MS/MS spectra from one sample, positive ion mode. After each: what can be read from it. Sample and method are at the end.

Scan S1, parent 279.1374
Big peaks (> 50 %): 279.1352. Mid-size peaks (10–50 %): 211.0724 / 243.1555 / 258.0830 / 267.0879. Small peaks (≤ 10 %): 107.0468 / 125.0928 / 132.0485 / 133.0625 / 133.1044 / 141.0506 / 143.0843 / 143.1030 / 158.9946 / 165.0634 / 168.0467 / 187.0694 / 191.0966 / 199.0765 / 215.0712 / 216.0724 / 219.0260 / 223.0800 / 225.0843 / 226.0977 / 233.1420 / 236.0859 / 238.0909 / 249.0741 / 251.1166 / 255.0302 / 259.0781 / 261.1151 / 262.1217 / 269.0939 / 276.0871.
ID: The ion is C19H19O2+. This scan alone may not settle the call. Retention time: 2.7 min.

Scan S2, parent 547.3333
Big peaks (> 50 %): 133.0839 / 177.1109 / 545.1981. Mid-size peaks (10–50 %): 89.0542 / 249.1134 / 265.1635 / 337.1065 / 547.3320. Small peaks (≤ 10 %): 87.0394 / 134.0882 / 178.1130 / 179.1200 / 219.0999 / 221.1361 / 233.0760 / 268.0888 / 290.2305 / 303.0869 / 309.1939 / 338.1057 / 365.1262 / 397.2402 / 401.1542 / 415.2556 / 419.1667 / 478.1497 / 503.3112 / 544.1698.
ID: The ion is C24H51O13+. Retention time: 2.6 min.

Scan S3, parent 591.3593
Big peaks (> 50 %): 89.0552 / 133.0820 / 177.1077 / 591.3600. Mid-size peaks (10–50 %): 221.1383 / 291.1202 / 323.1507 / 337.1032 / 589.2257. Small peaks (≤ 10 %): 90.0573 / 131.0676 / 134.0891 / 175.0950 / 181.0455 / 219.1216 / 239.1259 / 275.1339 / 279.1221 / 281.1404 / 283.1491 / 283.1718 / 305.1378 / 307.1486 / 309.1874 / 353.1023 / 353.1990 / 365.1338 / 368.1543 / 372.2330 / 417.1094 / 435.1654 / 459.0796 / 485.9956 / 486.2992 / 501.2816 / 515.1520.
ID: Tentative composition C26H55O14+. Some main peaks are unassigned, so the spectrum may be mixed. Retention time: 2.7 min.

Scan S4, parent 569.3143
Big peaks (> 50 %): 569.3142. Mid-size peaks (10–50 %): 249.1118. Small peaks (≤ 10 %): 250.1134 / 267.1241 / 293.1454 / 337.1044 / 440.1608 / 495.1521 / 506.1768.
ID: Tentatively dodecaethylene glycol, OCCOCCOCCOCCOCCOCCOCCOCCOCCOCCOCCOCCO (C24H50O13, [M+Na]+). Class: Organooxygen compounds. Another ion of the same compound would help confirm this. Confidence 0.55. Retention time: 2.6 min.
Peak formulas, by exact mass: 249.1118 = C14H17O4+ | 267.1241 = C14H19O5+ | 569.3142 = C24H50NaO13+ precursor

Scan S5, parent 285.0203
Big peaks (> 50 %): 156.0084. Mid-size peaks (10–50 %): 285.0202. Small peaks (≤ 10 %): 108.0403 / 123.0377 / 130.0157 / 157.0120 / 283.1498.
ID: Likely Sulfachloropyridazine, Nc1ccc(S(=O)(=O)Nc2ccc(Cl)nn2)cc1 (C10H9ClN4O2S, [M+H]+). Class: Benzene and substituted derivatives. Confidence 0.76. Retention time: 2.7 min.
Peak formulas, by exact mass: 130.0157 = C4H5ClN3+ from *Nc1ccc(Cl)nn1 | 285.0202 = C10H10ClN4O2S+ precursor
Chance of each structure for C10H9ClN4O2S [M+H]+: Sulfachloropyridazine, Nc1ccc(S(=O)(=O)Nc2ccc(Cl)nn2)cc1: 0.76 | Sulfaclozine, Nc1ccc(S(=O)(=O)Nc2cncc(Cl)n2)cc1: 0.15 | something else: 0.09

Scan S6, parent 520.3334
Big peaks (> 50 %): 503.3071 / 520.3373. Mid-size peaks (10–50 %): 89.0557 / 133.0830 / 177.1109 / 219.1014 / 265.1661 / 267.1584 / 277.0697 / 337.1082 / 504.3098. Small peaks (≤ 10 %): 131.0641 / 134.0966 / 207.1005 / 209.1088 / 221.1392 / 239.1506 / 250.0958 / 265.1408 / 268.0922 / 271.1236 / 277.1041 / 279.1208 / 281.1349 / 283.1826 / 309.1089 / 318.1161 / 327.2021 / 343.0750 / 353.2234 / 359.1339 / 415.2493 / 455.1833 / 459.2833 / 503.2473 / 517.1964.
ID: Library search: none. Tentative formulas, best first: C28H46N3O6+ (score 0.16, explains 85%). Neutral losses: NH3 to 503.3071. Retention time: 2.6 min.

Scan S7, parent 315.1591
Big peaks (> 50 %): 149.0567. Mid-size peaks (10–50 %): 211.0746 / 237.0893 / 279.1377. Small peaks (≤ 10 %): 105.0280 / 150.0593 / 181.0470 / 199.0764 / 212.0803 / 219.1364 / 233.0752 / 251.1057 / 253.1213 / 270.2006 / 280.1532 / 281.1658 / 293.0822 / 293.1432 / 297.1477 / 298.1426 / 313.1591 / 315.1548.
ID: Tentative composition C19H23O4+. Some main peaks are unassigned, so the spectrum may be mixed. Retention time: 2.7 min.

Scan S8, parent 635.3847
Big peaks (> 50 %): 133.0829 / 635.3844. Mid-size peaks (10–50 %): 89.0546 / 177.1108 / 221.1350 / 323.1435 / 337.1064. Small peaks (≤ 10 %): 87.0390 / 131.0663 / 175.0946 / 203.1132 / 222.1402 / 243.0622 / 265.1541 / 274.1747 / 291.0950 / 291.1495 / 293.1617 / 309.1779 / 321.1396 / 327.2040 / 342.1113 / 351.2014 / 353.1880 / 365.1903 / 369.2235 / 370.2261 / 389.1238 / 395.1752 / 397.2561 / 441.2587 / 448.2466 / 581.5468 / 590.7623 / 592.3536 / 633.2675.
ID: The ion is C28H59O15+. This scan alone may not settle the call. Retention time: 2.7 min.

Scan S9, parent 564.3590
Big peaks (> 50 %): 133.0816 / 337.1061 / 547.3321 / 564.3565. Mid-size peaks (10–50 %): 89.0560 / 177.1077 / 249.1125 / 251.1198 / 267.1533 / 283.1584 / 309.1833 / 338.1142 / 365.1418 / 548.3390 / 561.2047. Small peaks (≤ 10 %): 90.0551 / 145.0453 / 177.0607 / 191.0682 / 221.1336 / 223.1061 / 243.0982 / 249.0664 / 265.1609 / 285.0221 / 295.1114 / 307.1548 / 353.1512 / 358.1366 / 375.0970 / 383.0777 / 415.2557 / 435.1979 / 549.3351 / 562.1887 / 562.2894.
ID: Likely dodecaethylene glycol, OCCOCCOCCOCCOCCOCCOCCOCCOCCOCCOCCOCCO (C24H50O13, [M+NH4]+). Some main peaks are unassigned, so the spectrum may be mixed. Retention time: 2.6 min.

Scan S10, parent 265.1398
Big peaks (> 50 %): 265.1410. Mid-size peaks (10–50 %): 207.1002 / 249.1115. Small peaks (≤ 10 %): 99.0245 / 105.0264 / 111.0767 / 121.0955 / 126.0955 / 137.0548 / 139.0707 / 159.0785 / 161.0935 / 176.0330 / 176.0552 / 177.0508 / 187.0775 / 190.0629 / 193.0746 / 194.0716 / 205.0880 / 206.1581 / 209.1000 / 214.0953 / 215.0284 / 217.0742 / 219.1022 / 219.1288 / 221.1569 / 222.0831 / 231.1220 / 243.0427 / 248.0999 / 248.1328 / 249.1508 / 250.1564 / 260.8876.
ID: Tentative composition C13H22NaO4+. This scan alone may not settle the call. Retention time: 2.6 min.

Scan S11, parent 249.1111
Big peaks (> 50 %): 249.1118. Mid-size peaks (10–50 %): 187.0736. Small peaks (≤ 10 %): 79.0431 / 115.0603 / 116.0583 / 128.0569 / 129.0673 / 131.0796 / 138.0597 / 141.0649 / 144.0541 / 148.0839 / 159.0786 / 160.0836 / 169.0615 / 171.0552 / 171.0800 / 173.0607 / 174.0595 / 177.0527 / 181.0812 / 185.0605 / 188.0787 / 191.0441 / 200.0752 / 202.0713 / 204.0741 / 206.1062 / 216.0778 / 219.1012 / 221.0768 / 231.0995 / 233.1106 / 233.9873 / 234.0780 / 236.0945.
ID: Tentative composition C14H17O4+. Retention time: 2.6 min.

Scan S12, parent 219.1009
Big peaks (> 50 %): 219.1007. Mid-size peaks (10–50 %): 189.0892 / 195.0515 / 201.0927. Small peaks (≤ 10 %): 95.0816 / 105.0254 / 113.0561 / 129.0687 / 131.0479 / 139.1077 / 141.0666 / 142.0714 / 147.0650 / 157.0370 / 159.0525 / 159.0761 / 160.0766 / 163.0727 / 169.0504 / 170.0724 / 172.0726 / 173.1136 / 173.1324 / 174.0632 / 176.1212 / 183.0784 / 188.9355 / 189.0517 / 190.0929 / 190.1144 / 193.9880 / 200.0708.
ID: Tentative composition C13H15O3+. Retention time: 2.7 min.

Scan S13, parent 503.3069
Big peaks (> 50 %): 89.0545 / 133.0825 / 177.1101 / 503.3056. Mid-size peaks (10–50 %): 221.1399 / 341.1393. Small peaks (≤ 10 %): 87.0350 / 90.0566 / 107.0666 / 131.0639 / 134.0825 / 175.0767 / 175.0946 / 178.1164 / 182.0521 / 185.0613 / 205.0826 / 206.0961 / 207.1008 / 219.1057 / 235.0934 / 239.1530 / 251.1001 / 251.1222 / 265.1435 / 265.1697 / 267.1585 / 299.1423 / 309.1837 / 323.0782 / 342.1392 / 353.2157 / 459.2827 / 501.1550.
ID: The ion is C22H47O12+. This scan alone may not settle the call. Some main peaks are unassigned, so the spectrum may be mixed. Retention time: 2.6 min.

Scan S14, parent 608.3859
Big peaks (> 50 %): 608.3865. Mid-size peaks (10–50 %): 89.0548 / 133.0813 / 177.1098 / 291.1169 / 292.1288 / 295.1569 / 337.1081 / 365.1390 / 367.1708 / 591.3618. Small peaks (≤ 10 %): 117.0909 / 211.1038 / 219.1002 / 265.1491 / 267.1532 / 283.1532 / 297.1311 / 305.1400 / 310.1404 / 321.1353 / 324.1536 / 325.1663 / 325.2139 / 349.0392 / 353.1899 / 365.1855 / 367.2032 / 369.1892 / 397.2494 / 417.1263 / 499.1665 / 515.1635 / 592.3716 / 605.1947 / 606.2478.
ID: Tentative composition C26H58NO14+. This scan alone may not settle the call. Retention time: 2.7 min.

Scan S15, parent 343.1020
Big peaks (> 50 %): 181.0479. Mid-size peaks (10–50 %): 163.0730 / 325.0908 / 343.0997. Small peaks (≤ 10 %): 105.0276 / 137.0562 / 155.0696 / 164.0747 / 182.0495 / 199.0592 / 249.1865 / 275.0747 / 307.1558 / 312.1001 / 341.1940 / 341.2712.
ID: The ion is C15H19O9+. This scan alone may not settle the call. Confidence 0.94. Retention time: 2.6 min.
Peak formulas, by exact mass: 155.0696 = C8H11O3+ | 163.0730 = C10H11O2+ | 181.0479 = C9H9O4+ | 199.0592 = C9H11O5+ | 325.0908 = C15H17O8+ (H2O lost) | 343.0997 = C15H19O9+ precursor
Chance of each structure for C15H20O10 [M+H-H2O]+: COc1cc(C(=O)OCC2OC(O)C(O)C(O)C2O)cc(OC)c1O: 0.25 | Benzoic acid + 1O, 2MeO, O-Hex, COc1cc(C(=O)OC2OC(CO)C(O)C(O)C2O)cc(OC)c1O: 0.05 | something else: 0.70

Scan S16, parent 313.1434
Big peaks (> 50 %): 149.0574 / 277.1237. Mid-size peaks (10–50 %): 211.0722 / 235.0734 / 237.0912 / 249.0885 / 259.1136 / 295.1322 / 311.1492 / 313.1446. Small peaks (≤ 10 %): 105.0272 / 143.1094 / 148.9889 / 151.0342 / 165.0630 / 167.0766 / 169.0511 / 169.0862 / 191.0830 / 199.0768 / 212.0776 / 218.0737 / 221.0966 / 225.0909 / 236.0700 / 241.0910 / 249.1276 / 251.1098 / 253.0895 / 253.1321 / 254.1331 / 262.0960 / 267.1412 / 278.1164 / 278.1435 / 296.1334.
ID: C19H21O4+; most likely C19H20O4 as [M+H]+. No structure assigned. Confidence 0.78. Retention time: 2.6 min.
Peak formulas, by exact mass: 149.0574 = C9H9O2+ | 169.0862 = C9H13O3+ | 191.0830 = C15H11+ | 211.0722 = C14H11O2+ | 221.0966 = C16H13O+ (C3H8O3 lost) | 225.0909 = C15H13O2+ (C4H8O2 lost) | 235.0734 = C16H11O2+ (C3H10O2 lost) | 237.0912 = C16H13O2+ (C3H8O2 lost) | 249.0885 = C17H13O2+ (C2H8O2 lost) | 249.1276 = C18H17O+ (CH2O2 + H2O lost) | 277.1237 = C19H17O2+ (2 H2O lost) | 295.1322 = C19H19O3+ (H2O lost) | 313.1446 = C19H21O4+ precursor

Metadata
Organism: Homo sapiens
Instrument: maXis
Study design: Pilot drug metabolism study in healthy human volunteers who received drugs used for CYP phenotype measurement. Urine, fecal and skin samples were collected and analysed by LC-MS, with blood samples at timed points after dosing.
This injection: clinical group: healthy; material: skin
Data set: DrugMetabolism
Accession: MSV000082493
